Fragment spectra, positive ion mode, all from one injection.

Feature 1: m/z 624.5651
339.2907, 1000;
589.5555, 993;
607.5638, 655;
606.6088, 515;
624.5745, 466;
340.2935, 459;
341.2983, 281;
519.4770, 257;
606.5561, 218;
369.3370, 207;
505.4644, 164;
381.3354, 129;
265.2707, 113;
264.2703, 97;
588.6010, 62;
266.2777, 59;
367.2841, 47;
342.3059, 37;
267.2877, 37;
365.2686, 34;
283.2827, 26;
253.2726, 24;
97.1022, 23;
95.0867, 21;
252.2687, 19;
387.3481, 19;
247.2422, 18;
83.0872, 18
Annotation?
Precursor loses H2O to 606.5561. Ranked ion formulas (unconfirmed): C37H74N3O4+ 0.08. It comes off at 8.5 min.

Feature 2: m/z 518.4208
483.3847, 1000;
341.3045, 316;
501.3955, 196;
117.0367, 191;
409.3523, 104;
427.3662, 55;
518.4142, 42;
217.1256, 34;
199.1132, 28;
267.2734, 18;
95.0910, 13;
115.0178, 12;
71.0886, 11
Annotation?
Precursor loses NH3 to 501.3955, H2O + NH3 to 483.3847. Ranked ion formulas (unconfirmed): C32H56NO4+ 0.87. The first would be C32H52O4 as [M+NH4]+. Assuming C32H56NO4+: assigned ions: 501.3955 C32H53O4+, 483.3847 C32H51O3+, 341.3045 C21H41O3+. It comes off at 5.8 min.

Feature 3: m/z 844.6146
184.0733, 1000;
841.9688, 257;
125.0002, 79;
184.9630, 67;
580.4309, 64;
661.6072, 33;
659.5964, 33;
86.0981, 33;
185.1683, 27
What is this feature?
C50H87NO7P+; most likely C50H86NO7P as [M+H]+. No structure assigned. Class: Glycerophospholipids. It comes off at 8.8 min.
Peak assignments: 125.0002 C2H6O4P+ | 184.0733 C5H15NO4P+

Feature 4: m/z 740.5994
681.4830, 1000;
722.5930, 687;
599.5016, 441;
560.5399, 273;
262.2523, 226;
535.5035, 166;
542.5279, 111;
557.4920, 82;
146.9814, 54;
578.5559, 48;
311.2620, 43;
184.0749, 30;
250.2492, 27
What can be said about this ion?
Ion formula C43H82NO8+; adduct and structure open. It comes off at 6.7 min.

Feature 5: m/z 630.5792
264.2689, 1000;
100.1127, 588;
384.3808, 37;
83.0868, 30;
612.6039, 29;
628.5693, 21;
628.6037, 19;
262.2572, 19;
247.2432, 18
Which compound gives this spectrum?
A weak lead: Cer 41:4;O2, C41H75NO3, [M+H]+. It comes off at 8.3 min.
Peak assignments: 100.1127 C6H14N+ | 264.2689 C18H34N+

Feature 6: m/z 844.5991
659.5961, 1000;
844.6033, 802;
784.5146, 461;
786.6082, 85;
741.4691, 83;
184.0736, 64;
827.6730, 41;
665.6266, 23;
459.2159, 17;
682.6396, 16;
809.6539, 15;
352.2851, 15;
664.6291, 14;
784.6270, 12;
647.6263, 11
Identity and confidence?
Ion formula probably C46H87NO10P+. A better scan would help confirm this. It comes off at 7.5 min.
Peak assignments: 184.0736 C5H15NO4P+ | 659.5961 C43H79O4+ | 844.6033 C46H87NO10P+ (precursor)

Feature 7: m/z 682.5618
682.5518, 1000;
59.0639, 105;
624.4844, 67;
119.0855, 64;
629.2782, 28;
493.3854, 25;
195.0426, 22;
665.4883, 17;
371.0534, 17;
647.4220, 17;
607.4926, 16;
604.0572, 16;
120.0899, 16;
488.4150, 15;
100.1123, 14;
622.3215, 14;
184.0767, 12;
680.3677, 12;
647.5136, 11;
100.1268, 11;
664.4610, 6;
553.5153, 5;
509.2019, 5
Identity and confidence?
Small ions: 119.0855 C9H11+, 100.1123 C6H14N+. It comes off at 6.0 min.

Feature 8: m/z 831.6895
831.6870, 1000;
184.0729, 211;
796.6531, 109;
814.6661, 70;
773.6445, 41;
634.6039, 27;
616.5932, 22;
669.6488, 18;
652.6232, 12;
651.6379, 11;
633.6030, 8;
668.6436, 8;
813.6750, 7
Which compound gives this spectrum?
Precursor loses NH3 to 814.6661, H2O + NH3 to 796.6531. It comes off at 7.7 min.

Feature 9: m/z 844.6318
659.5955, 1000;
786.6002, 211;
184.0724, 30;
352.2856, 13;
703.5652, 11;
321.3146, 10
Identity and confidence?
A weak lead: HexCer 42:4;O3, C48H87NO9, [M+Na]+. This ion alone may not settle the call. It comes off at 7.0 min.

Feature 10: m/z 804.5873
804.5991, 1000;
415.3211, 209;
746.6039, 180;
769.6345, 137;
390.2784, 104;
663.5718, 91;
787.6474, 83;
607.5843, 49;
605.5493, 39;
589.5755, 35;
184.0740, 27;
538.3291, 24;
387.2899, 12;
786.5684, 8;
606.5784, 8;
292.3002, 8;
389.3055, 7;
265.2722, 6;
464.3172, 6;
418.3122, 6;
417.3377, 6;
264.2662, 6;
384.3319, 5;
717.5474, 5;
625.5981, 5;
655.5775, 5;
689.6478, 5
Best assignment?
Ion formula C47H83NO7P+; adduct and structure open. It comes off at 7.5 min.

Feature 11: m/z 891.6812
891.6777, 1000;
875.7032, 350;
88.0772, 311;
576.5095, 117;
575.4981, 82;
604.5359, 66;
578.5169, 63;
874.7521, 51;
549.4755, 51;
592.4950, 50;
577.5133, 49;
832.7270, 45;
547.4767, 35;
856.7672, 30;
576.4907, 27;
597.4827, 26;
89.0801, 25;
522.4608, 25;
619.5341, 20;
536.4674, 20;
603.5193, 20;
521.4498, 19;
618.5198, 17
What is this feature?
Ion formula probably C55H96KO6+. This ion alone may not settle the call. It comes off at 10.1 min.

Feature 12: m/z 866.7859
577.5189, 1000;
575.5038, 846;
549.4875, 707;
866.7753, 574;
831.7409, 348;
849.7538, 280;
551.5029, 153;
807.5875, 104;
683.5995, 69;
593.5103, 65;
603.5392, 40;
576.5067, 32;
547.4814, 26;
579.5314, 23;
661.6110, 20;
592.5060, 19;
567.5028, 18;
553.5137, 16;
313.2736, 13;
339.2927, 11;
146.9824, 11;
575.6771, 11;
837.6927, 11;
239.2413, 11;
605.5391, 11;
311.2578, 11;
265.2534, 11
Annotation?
C53H104NO7+; most likely C53H100O7 as [M+NH4]+. No structure assigned. It comes off at 9.4 min.
Peak assignments: 549.4875 C35H65O4+ | 551.5029 C35H67O4+ | 577.5189 C37H69O4+ | 831.7409 C53H99O6+ | 849.7538 C53H101O7+ | 866.7753 C53H104NO7+ (precursor)

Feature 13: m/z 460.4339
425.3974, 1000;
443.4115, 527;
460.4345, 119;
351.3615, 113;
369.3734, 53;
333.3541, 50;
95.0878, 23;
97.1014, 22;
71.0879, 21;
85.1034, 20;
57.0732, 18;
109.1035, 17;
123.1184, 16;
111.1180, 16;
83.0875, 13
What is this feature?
C27H58NO4+; most likely C27H54O4 as [M+NH4]+. No structure assigned. Class: Glycerolipids. It comes off at 6.4 min.
Peak assignments: 333.3541 C24H45+ | 351.3615 C24H47O+ | 369.3734 C24H49O2+ | 425.3974 C27H53O3+ | 443.4115 C27H55O4+ | 460.4345 C27H58NO4+ (precursor)

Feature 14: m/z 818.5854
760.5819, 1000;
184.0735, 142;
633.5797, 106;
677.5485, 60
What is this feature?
Ion formula probably C44H85NO10P+. A better scan would help confirm this. It comes off at 7.1 min.

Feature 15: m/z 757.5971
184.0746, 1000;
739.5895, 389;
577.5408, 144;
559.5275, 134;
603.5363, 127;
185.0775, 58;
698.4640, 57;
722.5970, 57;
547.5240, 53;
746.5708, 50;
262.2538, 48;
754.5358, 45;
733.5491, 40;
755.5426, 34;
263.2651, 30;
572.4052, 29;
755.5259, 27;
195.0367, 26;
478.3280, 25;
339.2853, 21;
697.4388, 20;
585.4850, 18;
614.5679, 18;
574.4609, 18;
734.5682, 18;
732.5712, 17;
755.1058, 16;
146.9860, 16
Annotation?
Precursor loses H2O to 739.5895. Ranked ion formulas (unconfirmed): C42H81N2O9+ 0.21. It comes off at 6.6 min.

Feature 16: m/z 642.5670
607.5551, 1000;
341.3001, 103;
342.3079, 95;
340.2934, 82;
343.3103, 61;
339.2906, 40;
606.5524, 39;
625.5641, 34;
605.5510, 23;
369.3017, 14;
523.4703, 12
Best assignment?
Ion formula probably C38H76NO6+. It comes off at 8.6 min.
Peak assignments: 339.2906 C21H39O3+

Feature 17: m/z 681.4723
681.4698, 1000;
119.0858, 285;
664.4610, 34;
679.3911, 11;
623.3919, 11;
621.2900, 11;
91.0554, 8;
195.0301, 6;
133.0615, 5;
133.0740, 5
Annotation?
Small ions: 119.0858 C9H11+. Ranked ion formulas (unconfirmed): C42H65O7+ 0.18. It comes off at 6.3 min.

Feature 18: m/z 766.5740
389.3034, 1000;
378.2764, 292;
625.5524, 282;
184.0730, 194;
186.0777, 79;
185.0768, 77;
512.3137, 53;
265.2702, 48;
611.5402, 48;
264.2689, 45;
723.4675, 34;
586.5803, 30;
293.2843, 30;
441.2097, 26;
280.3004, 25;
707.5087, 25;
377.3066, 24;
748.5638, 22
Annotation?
Ion formula C44H81NO7P+; adduct and structure open. It comes off at 7.4 min.

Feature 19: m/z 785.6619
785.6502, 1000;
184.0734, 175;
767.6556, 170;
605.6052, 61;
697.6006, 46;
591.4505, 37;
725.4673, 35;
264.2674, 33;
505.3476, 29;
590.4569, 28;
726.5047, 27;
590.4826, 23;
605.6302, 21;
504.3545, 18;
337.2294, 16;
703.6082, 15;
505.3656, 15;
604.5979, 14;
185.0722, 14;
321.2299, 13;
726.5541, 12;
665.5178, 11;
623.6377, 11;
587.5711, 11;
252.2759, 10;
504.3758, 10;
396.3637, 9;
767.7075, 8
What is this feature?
Precursor loses H2O to 767.6556, C6H12O6 to 605.6052. It comes off at 9.4 min.

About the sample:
Organism: Mus musculus
Genotype: wild type
Time: 36 weeks of age
Strain: BTBR
Material: sciatic nerve
Method: QTOF positive mode
Treatment: control diet
Dataset: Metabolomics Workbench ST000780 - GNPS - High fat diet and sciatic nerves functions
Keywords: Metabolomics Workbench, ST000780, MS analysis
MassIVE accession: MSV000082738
